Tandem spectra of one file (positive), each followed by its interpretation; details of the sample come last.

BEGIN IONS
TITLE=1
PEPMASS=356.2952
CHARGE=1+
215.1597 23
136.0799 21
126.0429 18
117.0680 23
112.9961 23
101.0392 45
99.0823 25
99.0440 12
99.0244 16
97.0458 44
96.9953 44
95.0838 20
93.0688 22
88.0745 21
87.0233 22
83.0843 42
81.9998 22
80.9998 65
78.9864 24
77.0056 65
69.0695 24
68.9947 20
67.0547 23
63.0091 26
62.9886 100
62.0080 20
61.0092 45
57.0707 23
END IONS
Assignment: Low-mass fragments fit 99.0440 C5H7O2+, 93.0688 C7H9+, 88.0745 C4H10NO+, 83.0843 C6H11+, 69.0695 C5H9+, 67.0547 C5H7+. It comes off at 37.5 min.

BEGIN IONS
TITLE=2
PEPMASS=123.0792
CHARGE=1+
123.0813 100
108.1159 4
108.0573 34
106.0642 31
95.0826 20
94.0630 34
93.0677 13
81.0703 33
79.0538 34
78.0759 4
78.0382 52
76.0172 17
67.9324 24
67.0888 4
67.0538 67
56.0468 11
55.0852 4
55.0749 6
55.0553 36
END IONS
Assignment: Losses from the precursor: CH2O to 93.0677. Low-mass fragments fit 81.0703 C6H9+, 79.0538 C6H7+, 67.0538 C5H7+. It comes off at 37.6 min.

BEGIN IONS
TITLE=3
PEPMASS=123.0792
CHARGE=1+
77.0748 4
77.0366 51
51.0526 9
51.0233 100 C4H3+ (loss of C4H8O)
END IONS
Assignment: Likely formula C8H10O ([M+H]+, ion C8H11O+). A better scan would help confirm this. It comes off at 37.6 min.
Possible structures for C8H10O [M+H]+ (probability): Ethyl phenyl ether, CCOc1ccccc1 0.22; 2-Phenylethanol, OCCc1ccccc1 0.09; 3,4-Xylenol, Cc1ccc(O)cc1C 0.05; other 0.64

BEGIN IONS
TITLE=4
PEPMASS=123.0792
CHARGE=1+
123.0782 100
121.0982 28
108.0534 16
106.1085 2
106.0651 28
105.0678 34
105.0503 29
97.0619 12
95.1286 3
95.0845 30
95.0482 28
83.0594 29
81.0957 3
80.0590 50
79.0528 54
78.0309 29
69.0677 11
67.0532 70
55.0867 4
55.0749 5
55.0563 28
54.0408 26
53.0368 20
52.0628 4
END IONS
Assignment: Composition C8H11O+; not identified further. It comes off at 37.6 min.

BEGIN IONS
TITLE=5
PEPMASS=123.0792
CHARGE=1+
107.0906 7
107.0473 100 C7H7O+ (loss of CH4)
77.0366 100
55.0853 16
55.0534 99 C4H7+ (loss of C4H4O)
END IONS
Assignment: Composition C8H11O+; not identified further. Likely class: Phenols. It comes off at 37.6 min.

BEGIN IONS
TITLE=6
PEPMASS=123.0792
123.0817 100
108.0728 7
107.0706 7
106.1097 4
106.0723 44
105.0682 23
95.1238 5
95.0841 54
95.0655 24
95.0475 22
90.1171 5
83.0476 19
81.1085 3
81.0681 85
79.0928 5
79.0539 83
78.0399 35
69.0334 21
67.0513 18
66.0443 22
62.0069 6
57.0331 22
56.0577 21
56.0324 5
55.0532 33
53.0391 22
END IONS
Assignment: Losses from the precursor: H2O to 105.0682, CO to 95.0841, C2H4 to 95.0475, C2H2O to 81.0681. Low-mass fragments fit 105.0682 C8H9+, 95.0841 C7H11+, 79.0539 C6H7+, 69.0334 C4H5O+, 57.0331 C3H5O+, 55.0532 C4H7+, 53.0391 C4H5+. It comes off at 37.8 min.

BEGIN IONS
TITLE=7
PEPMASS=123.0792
107.0884 4
107.0468 47
89.0365 4
79.1142 5
79.0918 10
79.0545 93 C6H7+ (loss of C2H4O)
77.0748 7
77.0655 7
77.0378 97 C6H5+ (loss of C2H6O)
70.9993 7
69.0319 48 C4H5O+ (loss of C4H6)
53.0688 7
53.0392 100
51.0480 5
51.0232 48 C4H3+ (loss of C4H8O)
50.0128 28
END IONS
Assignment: Likely formula C8H10O ([M+H]+, ion C8H11O+). It comes off at 37.8 min.
Possible structures for C8H10O [M+H]+ (probability): 2-Ethylphenol, CCc1ccccc1O 0.16; 5-methylhepta-1,3-dien-6-yn-1-ol, C#CC(C)C=CC=CO 0.04; 2,6-Xylenol, Cc1cccc(C)c1O 0.04; other 0.76

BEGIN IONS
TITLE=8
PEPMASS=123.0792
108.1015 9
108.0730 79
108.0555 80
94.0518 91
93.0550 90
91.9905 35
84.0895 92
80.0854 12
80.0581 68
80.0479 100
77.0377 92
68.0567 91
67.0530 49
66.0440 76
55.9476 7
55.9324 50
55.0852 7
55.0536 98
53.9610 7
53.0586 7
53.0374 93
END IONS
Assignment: Likely formula C8H10O ([M+H]+, ion C8H11O+). It comes off at 37.9 min.

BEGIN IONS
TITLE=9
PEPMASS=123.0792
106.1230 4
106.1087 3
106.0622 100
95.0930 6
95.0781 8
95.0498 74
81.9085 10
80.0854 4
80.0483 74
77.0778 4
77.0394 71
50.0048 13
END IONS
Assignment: Composition C8H11O+; not identified further. A better scan would help confirm this. Much of the strong signal is not assigned to this ion. It comes off at 37.9 min.

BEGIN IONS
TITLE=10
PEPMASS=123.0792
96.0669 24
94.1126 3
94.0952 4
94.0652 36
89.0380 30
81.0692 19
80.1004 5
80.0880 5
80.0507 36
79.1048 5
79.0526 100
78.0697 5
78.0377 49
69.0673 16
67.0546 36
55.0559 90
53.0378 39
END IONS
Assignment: Losses from the precursor: C2H2O to 81.0692. Low-mass fragments fit 94.0652 C6H8N+, 81.0692 C6H9+, 67.0546 C5H7+, 53.0378 C4H5+. It comes off at 38.0 min.

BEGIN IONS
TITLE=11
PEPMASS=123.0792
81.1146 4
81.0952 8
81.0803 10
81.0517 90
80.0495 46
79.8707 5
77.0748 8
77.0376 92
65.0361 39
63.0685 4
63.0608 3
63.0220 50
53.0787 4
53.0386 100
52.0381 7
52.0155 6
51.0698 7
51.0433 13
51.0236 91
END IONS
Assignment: Composition C8H11O+; not identified further. A better scan would help confirm this. It comes off at 38.0 min.

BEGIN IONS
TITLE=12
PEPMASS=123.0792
123.0798 100 C8H11O+ (precursor)
108.0914 35
108.0657 28
107.1200 4
107.0754 96
95.1269 3
95.1147 4
95.0844 64 C7H11+ (loss of CO)
91.0528 20 C7H7+ (loss of CH4O)
83.0580 32
82.0702 12
81.0691 71 C6H9+ (loss of C2H2O)
79.1014 14
68.0488 10
67.0760 4
67.0534 33 C5H7+ (loss of C3H4O)
65.0606 4
65.0386 32 C5H5+ (loss of C3H6O)
55.0516 11
55.0165 33 C3H3O+ (loss of C5H8)
54.9415 14
53.0376 34 C4H5+ (loss of C4H6O)
END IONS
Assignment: Best ion formula, uncertain: C8H11O+. It comes off at 38.0 min.
Possible structures for C8H10O [M+H]+ (probability): spiro[bicyclo[2.2.1]hept-2-ene-7,2'-oxirane], C1=CC2CCC1C21CO1 0.10; oct-3-en-7-yn-2-one, C#CCCC=CC(C)=O 0.04; 1-methyl-3-oxatricyclo[3.2.1.02,4]oct-2(4)-ene, CC12CCC(C1)C1=C2O1 0.03; other 0.83

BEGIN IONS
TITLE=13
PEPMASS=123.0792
117.0275 4
91.0537 18 C7H7+ (loss of CH4O)
78.0412 18
77.0766 3
77.0380 100 C6H5+ (loss of C2H6O)
67.0535 17 C5H7+ (loss of C3H4O)
65.0392 35
53.0377 26 C4H5+ (loss of C4H6O)
51.0237 18
END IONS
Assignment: Composition C8H11O+; not identified further. A better scan would help confirm this. It comes off at 38.0 min.

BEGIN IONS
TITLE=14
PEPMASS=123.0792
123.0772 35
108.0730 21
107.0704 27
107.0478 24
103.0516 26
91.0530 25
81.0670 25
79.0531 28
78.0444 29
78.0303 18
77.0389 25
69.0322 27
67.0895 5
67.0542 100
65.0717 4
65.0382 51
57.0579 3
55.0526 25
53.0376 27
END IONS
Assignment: Losses from the precursor: CH4O to 91.0530. Formula candidates: C8H11O+ 0.73. If right, neutral C8H10O, [M+H]+. Assuming C8H11O+: fragment formulas: 107.0478 C7H7O+, 91.0530 C7H7+, 79.0531 C6H7+, 77.0389 C6H5+, 69.0322 C4H5O+, 67.0542 C5H7+, 65.0382 C5H5+, 53.0376 C4H5+. It comes off at 38.1 min.

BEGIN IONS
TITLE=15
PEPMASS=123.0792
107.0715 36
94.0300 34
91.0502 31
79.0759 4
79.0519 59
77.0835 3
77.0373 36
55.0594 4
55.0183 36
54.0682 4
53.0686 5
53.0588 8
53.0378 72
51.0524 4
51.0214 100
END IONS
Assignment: Likely formula C8H10O ([M+H]+, ion C8H11O+). Much of the strong signal is not assigned to this ion. It comes off at 38.1 min.

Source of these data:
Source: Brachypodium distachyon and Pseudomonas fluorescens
MS platform: 6520 Quadrupole Time-of-Flight LC/MS
Preparation in this study: Nutrient solution centrifuged, 1.6 mL dried and redissolved in 100 uL water; 20 uL injected on C18 (Hypersil Gold AQ) column, water/acetonitrile formic acid gradient, Agilent 6520 qTOF, positive mode, m/z 100-1500.
Run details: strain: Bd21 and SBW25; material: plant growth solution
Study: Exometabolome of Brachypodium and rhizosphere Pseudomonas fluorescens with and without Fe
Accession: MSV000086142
